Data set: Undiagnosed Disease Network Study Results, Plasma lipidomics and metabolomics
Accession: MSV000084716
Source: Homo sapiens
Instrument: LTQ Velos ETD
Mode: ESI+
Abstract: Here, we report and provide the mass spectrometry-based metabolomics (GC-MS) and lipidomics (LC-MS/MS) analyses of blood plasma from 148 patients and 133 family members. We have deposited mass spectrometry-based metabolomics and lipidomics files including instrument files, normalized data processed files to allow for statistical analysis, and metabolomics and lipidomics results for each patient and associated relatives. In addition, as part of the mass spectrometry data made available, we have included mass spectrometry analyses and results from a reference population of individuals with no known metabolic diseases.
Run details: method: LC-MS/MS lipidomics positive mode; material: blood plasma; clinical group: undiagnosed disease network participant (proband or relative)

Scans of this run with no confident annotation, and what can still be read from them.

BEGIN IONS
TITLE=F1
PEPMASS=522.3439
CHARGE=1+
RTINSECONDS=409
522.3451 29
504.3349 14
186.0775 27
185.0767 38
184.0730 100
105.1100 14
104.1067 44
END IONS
Tentatively the lipid LPC 18:2 (C26H50NO7P, [M+H]+). What was isolated is the M+2 isotope of that ion.

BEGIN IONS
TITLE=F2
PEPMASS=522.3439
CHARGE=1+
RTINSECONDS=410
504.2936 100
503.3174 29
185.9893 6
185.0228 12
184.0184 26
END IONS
Ion formula probably C26H51NO7P+. What was isolated is the M+2 isotope of that ion.

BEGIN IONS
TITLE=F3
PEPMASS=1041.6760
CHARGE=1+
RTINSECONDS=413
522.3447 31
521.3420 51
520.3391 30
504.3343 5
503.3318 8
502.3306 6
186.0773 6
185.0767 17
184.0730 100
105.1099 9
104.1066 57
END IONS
Ion formula probably C52H101N2O14P2+. What was isolated is the M+2 isotope of that ion.

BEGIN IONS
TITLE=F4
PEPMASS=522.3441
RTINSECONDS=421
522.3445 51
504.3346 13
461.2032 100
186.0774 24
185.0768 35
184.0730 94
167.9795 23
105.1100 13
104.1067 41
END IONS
Mass differences fit H2O to 504.3346. Small ions: 104.1067 C5H14NO+. Possible markers: 104.1067 (choline). No formula scored well. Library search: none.

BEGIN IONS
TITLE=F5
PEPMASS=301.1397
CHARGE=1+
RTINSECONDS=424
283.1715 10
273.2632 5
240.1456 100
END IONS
Ion formula C16H22NaO4+; adduct and structure open. This ion alone may not settle the call.

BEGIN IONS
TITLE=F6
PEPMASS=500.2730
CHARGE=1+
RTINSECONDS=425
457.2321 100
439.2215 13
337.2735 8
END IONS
Tentatively the lipid LPE 18:2 (C23H44NO7P, [M+Na]+).
Peaks:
337.2735: C21H37O3+
439.2215: C21H37NaO6P+ (C2H7NO lost)
457.2321: C21H39NaO7P+ (C2H5N lost)

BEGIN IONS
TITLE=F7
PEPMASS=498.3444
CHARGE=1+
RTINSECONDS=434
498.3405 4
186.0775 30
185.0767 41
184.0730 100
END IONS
Ion formula probably C24H51NO7P+. Likely class: Glycerophospholipids. What was isolated is the M+2 isotope of that ion.

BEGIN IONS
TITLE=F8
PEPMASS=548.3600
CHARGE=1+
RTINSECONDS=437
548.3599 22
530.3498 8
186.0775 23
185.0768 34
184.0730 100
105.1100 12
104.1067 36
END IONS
Tentatively the lipid LPC 20:3 (C28H52NO7P, [M+H]+). What was isolated is the M+2 isotope of that ion.

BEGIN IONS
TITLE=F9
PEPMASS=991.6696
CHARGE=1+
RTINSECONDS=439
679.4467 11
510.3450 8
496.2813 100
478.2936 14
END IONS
Ion formula probably C48H101N2O14P2+. This scan alone may not settle the call.
Peaks:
496.2813: C26H43NO6P+
510.3450: C25H54NO5P2+

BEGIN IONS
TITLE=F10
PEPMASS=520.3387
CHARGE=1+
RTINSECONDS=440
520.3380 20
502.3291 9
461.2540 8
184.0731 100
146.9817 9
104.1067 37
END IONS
Tentatively the lipid LPC 18:2 (C26H50NO7P, [M+H]+).
Peaks:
104.1067: C5H14NO+
184.0731: C5H15NO4P+
502.3291: C26H49NO6P+ (H2O lost)
520.3380: C26H51NO7P+ precursor

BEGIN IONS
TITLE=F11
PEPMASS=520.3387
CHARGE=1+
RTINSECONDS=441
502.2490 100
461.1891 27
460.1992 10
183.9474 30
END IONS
Ion formula C26H51NO7P+; adduct and structure open. This scan alone may not settle the call. Some main peaks are unassigned, so the spectrum may be mixed.

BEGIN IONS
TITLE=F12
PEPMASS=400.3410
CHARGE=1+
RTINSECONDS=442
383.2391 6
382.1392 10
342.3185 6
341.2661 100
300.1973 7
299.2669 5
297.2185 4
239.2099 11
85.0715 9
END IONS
Ion formula C23H46NO4+; adduct and structure open.

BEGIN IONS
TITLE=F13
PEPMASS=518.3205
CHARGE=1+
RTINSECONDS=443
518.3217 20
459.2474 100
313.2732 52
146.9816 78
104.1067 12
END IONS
Tentatively the lipid LPC 16:0 (C24H50NO7P, [M+Na]+).
Peaks:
104.1067: C5H14NO+
146.9816: C2H5NaO4P+
313.2732: C19H37O3+
459.2474: C21H41NaO7P+ (C3H9N lost)
518.3217: C24H50NNaO7P+ precursor

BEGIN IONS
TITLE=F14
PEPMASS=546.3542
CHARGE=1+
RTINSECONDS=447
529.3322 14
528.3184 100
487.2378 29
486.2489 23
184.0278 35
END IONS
Ion formula C28H53NO7P+; adduct and structure open. Likely class: Glycerophospholipids. This scan alone may not settle the call.
Peaks:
184.0278: C8H9O3P+•
528.3184: C28H49O7P+•

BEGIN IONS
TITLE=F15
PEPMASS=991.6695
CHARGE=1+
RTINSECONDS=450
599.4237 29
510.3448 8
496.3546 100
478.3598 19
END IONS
Ion formula C48H101N2O14P2+; adduct and structure open. This scan alone may not settle the call.
Peaks:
496.3546: C28H51NO4P+
